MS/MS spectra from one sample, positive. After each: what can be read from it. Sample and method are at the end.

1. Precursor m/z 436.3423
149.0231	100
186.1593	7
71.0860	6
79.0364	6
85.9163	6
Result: Low-mass fragments fit 149.0231 C8H5O3+, 71.0860 C5H11+. Eluted at 64 s.

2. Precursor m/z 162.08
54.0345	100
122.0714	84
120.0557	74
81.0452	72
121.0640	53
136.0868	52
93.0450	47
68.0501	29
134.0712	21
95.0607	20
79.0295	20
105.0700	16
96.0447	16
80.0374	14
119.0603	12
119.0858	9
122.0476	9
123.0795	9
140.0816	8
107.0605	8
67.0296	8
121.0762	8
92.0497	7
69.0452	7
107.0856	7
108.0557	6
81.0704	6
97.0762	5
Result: Low-mass fragments fit 121.0762 C7H9N2+, 119.0603 C7H7N2+, 107.0605 C6H7N2+, 105.0700 C8H9+, 97.0762 C5H9N2+, 96.0447 C5H6NO+, 95.0607 C5H7N2+, 93.0450 C5H5N2+, 92.0497 C6H6N+, 81.0704 C6H9+, 69.0452 C3H5N2+. Eluted at 49 s.

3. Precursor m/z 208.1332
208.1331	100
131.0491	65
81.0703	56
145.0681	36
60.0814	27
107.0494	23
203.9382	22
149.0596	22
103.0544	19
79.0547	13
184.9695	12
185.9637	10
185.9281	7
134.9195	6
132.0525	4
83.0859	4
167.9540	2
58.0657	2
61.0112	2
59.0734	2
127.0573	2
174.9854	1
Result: Low-mass fragments fit 107.0494 C7H7O+, 103.0544 C8H7+, 83.0859 C6H11+, 81.0703 C6H9+, 79.0547 C6H7+. Eluted at 63 s.

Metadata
Organism or sample type: Euphorbiaceae
Acquired on: Q-Exactive Plus
Preparation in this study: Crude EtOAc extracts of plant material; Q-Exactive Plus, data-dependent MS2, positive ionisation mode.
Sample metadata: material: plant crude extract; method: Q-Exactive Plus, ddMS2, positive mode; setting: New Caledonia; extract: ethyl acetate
Study: New Caledonian Euphorbiaceae part1
Keywords: euphorbiaceae, new-caledonia
